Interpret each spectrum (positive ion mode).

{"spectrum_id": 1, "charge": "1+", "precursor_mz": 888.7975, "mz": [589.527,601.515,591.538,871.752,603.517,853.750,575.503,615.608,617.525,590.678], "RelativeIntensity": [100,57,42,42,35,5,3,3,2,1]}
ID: The ion is C56H106NO6+. It comes off at 27.8 min.

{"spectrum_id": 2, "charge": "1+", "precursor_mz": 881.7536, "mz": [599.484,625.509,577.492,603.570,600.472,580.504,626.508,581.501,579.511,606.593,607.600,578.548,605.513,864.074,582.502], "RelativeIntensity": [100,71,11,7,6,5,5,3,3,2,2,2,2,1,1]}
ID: Ion formula probably C55H102NaO6+. This scan alone may not settle the call. It comes off at 28.1 min.

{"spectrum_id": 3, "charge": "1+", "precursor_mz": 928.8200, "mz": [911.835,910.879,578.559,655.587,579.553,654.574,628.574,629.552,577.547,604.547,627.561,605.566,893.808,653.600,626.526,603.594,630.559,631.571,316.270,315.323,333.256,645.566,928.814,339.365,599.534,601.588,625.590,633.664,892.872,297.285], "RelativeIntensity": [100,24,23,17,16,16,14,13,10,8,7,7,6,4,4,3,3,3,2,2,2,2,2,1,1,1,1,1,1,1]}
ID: The ion is C59H108NO6+. The selected precursor is its M+2 isotope peak. It comes off at 27.9 min.

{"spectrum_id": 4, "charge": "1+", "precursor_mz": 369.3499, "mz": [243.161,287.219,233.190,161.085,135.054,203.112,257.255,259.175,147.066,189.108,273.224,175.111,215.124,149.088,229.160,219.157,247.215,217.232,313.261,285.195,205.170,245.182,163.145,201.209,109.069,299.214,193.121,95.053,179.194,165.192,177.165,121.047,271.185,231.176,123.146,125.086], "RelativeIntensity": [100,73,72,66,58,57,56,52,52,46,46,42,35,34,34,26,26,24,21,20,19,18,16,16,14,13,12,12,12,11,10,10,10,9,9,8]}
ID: The ion is C27H45+. This scan alone may not settle the call. Much of the strong signal is not assigned to this ion. It comes off at 27.8 min.

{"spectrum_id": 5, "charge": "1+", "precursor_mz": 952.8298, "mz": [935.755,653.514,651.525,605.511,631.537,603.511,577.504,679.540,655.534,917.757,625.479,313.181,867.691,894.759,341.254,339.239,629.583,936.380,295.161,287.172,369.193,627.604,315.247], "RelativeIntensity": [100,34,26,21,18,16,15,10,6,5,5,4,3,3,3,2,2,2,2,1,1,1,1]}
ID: Ion formula probably C61H110NO6+. Much of the strong signal is not assigned to this ion. It comes off at 28.0 min.

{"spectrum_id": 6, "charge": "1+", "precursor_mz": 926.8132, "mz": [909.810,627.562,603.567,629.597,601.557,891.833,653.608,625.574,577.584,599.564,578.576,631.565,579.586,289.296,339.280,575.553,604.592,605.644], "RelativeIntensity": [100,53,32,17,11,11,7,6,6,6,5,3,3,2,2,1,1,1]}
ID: The ion is C59H108NO6+. This scan alone may not settle the call. It comes off at 27.8 min.
Peaks: 601.557 C40H73O3+; 625.574 C39H77O5+; 653.608 C41H81O5+; 909.810 C59H107NO5+•

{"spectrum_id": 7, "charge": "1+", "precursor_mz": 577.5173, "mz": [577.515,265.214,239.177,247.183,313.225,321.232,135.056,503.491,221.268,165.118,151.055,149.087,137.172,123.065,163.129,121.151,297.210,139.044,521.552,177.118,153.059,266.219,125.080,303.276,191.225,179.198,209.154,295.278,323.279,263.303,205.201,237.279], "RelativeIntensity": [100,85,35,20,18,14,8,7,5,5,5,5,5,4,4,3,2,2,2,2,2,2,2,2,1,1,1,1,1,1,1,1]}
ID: Ion formula probably C37H69O4+. This scan alone may not settle the call. It comes off at 28.1 min.

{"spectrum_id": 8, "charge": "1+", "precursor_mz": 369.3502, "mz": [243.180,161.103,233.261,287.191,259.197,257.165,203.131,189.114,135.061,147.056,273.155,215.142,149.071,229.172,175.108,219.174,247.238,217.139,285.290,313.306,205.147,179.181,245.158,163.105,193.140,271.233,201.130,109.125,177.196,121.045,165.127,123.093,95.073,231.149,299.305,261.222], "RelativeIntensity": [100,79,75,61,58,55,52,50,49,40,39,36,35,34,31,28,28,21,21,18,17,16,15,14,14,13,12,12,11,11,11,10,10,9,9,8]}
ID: Ion formula probably C27H45+. This scan alone may not settle the call. Much of the strong signal is not assigned to this ion. It comes off at 28.0 min.

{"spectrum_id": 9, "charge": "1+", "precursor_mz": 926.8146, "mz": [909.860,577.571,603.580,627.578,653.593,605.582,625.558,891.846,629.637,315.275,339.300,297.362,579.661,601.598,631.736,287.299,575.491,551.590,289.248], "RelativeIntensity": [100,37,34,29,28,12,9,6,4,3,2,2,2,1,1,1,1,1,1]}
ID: Ion formula probably C59H108NO6+. It comes off at 28.0 min.

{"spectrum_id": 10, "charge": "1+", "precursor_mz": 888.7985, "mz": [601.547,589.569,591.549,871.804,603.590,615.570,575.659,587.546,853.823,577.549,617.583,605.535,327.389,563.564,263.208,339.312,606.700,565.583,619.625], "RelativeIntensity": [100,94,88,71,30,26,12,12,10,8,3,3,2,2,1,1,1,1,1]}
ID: Ion formula probably C56H106NO6+. It comes off at 28.0 min.

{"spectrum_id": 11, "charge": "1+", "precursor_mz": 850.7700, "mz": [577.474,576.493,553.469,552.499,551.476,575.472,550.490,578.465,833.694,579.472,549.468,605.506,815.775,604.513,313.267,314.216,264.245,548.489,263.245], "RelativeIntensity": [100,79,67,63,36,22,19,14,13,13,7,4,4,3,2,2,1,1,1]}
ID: Ion formula probably C53H102NO6+. The selected precursor is its M+2 isotope peak. It comes off at 27.8 min.

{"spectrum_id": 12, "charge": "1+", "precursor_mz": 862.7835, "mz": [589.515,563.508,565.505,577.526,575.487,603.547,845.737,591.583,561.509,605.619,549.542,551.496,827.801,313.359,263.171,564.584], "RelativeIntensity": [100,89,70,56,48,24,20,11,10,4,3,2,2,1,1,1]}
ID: The ion is C54H104NO6+. It comes off at 28.0 min.

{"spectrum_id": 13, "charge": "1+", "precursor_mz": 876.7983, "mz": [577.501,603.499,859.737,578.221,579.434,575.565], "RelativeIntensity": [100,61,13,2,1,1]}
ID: The ion is C55H106NO6+. This scan alone may not settle the call. It comes off at 28.0 min.

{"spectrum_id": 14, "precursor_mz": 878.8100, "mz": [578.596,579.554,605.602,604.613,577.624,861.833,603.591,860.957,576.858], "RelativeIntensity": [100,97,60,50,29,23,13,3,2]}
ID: Ion formula probably C55H108NO6+. This scan alone may not settle the call. It comes off at 28.1 min.

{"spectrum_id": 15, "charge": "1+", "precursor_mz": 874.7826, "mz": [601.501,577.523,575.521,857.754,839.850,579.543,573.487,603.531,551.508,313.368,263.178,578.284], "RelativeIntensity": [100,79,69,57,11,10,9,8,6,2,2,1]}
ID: Ion formula probably C55H104NO6+. It comes off at 27.9 min.

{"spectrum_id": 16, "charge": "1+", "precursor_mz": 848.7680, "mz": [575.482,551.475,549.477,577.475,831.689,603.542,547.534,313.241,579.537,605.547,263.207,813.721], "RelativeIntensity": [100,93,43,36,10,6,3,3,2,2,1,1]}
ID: The ion is C53H102NO6+. This scan alone may not settle the call. Much of the strong signal is not assigned to this ion. It comes off at 27.9 min.

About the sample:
Sample origin: Homo sapiens
Mass spectrometer: LTQ Velos ETD
Sample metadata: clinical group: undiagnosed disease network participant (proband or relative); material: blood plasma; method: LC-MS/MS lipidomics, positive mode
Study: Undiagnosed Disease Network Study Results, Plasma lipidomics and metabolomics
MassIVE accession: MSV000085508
